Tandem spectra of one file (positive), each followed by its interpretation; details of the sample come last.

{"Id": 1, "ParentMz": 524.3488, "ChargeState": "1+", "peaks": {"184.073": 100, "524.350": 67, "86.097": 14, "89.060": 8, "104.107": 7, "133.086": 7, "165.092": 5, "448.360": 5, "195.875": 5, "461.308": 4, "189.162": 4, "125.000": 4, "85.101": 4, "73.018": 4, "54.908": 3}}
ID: Fragments with one fitting formula: 104.107 C5H14NO+, 89.060 C4H9O2+, 86.097 C5H12N+. Retention 6.7 min.

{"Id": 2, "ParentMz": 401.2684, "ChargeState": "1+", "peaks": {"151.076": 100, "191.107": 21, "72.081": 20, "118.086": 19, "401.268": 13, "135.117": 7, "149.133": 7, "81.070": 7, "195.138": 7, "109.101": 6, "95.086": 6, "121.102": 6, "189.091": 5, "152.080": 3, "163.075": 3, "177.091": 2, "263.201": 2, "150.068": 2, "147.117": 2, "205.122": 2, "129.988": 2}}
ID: Ion C25H37O4+, likely [M+H]+ of C25H36O4; structure open. Confidence 0.89. Retention 6.8 min.
Candidates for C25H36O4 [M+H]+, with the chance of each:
- 11'-carboxy-gamma-tocotrienol, CC(=CCCC1(C)CCc2cc(O)c(C)c(C)c2O1)CCC=C(C)CCC(=O)O (0.44)
- COc1cc(C)c2c(c1)CCC(C)(CCC=C(C)CCC=C(C)CCC(=O)O)O2 (in silico) (0.04)
- other (0.52)
Peaks:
- 81.070 C6H9+
- 95.086 C7H11+
- 109.101 C8H13+
- 121.102 C9H13+
- 135.117 C10H15+
- 149.133 C11H17+
- 151.076 C9H11O2+
- 189.091 C12H13O2+
- 191.107 C12H15O2+
- 195.138 C12H19O2+
- 401.268 C25H37O4+ precursor

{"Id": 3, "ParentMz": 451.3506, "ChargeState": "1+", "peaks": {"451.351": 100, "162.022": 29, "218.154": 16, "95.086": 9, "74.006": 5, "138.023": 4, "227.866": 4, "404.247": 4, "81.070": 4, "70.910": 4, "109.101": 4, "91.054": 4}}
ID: Fragments with one fitting formula: 109.101 C8H13+, 95.086 C7H11+, 91.054 C7H7+, 81.070 C6H9+. Retention 6.8 min.

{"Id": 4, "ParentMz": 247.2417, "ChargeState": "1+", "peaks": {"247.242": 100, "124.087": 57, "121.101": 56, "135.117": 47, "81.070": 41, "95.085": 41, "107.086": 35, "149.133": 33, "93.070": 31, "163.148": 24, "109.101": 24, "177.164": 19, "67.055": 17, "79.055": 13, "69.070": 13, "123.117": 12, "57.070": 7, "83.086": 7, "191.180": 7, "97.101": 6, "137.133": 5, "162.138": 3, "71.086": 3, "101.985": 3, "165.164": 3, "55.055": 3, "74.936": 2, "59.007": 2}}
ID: Composition C18H31+; not identified further. Confidence 1.00. Retention 7.0 min.
Peaks:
- 55.055 C4H7+ (C14H24 lost)
- 57.070 C4H9+ (C14H22 lost)
- 67.055 C5H7+ (C13H24 lost)
- 69.070 C5H9+ (C13H22 lost)
- 71.086 C5H11+ (C13H20 lost)
- 79.055 C6H7+ (C12H24 lost)
- 81.070 C6H9+ (C12H22 lost)
- 83.086 C6H11+ (C12H20 lost)
- 93.070 C7H9+ (C11H22 lost)
- 95.085 C7H11+ (C11H20 lost)
- 97.101 C7H13+ (C11H18 lost)
- 107.086 C8H11+ (C10H20 lost)
- 109.101 C8H13+ (C10H18 lost)
- 121.101 C9H13+ (C9H18 lost)
- 123.117 C9H15+ (C9H16 lost)
- 135.117 C10H15+ (C8H16 lost)
- 137.133 C10H17+ (C8H14 lost)
- 149.133 C11H17+ (C7H14 lost)
- 163.148 C12H19+ (C6H12 lost)
- 165.164 C12H21+ (C6H10 lost)
- 177.164 C13H21+ (C5H10 lost)
- 191.180 C14H23+ (C4H8 lost)
- 247.242 C18H31+ precursor

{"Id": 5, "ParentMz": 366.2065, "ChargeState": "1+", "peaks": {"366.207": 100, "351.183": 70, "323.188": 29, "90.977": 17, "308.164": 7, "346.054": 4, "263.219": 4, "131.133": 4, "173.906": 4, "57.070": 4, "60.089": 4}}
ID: Best ion formula, uncertain: C23H28NO3+. Confidence 0.68. Retention 7.0 min.
Peaks:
- 57.070 C4H9+
- 308.164 C20H22NO2+ (C3H6O lost)
- 323.188 C21H25NO2+•
- 351.183 C22H25NO3+•
- 366.207 C23H28NO3+ precursor

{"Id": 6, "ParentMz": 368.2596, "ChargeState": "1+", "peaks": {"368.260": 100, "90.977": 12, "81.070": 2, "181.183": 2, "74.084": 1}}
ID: Composition C19H39NNaO2S+; not identified further. This ion alone may not settle the call. Retention 7.1 min.

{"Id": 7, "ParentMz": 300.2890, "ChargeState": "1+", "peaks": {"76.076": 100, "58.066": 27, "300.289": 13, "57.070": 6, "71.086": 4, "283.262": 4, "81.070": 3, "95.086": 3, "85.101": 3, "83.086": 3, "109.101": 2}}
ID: Tentatively N-(2-hydroxypropyl)pentadecanamide, CCCCCCCCCCCCCCC(=O)NCC(C)O or a related isomer (C18H37NO2, [M+H]+). Likely class: Fatty Acyls. Confidence 0.68. Retention 7.1 min.
Candidates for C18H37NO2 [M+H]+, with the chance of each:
- N-(2-hydroxypropyl)pentadecanamide, CCCCCCCCCCCCCCC(=O)NCC(C)O (0.68)
- N-(3-hydroxypropyl)pentadecanamide, CCCCCCCCCCCCCCC(=O)NCCCO (0.13)
- other (0.19)
Peaks:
- 57.070 C4H9+
- 58.066 C3H8N+
- 71.086 C5H11+
- 76.076 C3H10NO+
- 300.289 C18H38NO2+ precursor

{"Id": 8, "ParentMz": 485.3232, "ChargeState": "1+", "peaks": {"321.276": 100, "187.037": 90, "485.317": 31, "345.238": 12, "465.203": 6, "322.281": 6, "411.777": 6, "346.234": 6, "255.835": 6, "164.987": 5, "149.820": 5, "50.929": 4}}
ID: Best ion formula, uncertain: C28H46NaO5+. This ion alone may not settle the call. Confidence 0.53. Retention 7.2 min.
Peaks:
- 187.037 C9H8NaO3+
- 321.276 C19H38NaO2+ (C9H8O3 lost)
